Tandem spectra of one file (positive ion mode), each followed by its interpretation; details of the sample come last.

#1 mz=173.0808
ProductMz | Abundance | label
71.0495 | 23 | C4H7O+ loss of C4H6O3
81.0337 | 44 | C5H5O+ loss of C3H8O3
90.9032 | 48 | 
95.0493 | 38 | C6H7O+ loss of C2H6O3
97.0284 | 16 | C5H5O2+ loss of C3H8O2
99.0441 | 16 | C5H7O2+ loss of C3H6O2
113.0597 | 36 | C6H9O2+ loss of C2H4O2
122.0191 | 14 | 
127.0753 | 25 | C7H11O2+ loss of CH2O2
131.9297 | 39 | 
141.0546 | 20 | C7H9O3+ loss of CH4O
149.9404 | 100 | 
150.0145 | 26 | 
173.0807 | 27 | C8H13O4+ precursor
What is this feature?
Ion formula probably C8H13O4+. Confidence 0.85. RT 5.5 min.

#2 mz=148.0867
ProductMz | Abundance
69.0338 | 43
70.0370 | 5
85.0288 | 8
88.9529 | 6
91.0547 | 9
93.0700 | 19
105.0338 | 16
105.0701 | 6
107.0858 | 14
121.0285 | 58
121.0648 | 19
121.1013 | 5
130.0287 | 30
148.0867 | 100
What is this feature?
Ion formula probably C8H10N3+. The call may need more than this one scan. RT 5.5 min.

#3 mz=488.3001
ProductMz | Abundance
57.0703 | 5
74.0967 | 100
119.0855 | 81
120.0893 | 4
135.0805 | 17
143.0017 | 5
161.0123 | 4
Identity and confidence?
Small ions: 135.0805 C9H11O+, 119.0855 C9H11+, 74.0967 C4H12N+, 57.0703 C4H9+. No confident formula. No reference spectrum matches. RT 5.5 min.

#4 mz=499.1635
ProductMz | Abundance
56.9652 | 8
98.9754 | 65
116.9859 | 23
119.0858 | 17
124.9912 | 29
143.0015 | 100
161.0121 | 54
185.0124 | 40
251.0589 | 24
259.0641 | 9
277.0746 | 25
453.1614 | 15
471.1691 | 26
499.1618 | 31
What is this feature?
Precursor loses CO to 471.1691. Small ions: 119.0858 C9H11+. No confident formula. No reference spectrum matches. RT 5.6 min.

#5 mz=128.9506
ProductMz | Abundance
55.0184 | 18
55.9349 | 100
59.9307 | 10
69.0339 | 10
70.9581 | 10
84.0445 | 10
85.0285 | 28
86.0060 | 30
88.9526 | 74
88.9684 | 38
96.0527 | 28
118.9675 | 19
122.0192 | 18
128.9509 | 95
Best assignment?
Reads as inorganic or metal-containing ion. This scan alone may not settle the call. Confidence 0.78. RT 5.6 min.

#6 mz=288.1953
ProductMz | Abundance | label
57.0340 | 42 | C3H5O+
59.0494 | 7 | C3H7O+
71.0493 | 11 | C4H7O+
90.9765 | 12 | 
106.0654 | 12 | C7H8N+ loss of C11H18O2
125.0962 | 38 | C8H13O+ loss of C10H13NO
146.0964 | 24 | C10H12N+ loss of C8H14O2
162.1280 | 30 | C11H16N+ loss of C7H10O2
172.1124 | 11 | C12H14N+ loss of C6H12O2
200.1434 | 100 | C14H18N+ loss of C4H8O2
218.1538 | 47 | C14H20NO+ loss of C4H6O
226.8943 | 9 | 
232.1700 | 14 | C15H22NO+ loss of C3H4O
288.1960 | 29 | C18H26NO2+ precursor
Best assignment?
Ion formula probably C18H26NO2+. This scan alone may not settle the call. Confidence 0.70. RT 5.6 min.

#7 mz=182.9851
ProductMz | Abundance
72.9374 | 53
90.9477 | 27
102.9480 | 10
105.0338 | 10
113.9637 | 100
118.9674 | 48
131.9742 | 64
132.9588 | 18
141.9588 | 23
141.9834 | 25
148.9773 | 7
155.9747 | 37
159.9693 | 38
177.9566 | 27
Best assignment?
Reads as inorganic or metal-containing ion. Confidence 0.80. RT 5.6 min.

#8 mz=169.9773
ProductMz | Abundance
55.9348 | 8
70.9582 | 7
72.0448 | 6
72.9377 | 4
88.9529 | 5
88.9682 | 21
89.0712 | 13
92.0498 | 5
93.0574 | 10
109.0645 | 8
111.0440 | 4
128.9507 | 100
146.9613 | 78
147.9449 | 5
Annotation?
Reads as inorganic or metal-containing ion. Confidence 0.80. RT 5.6 min.

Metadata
Acquired on: Q Exactive
Run type: blank
Title: SEED - Saliva Dataset
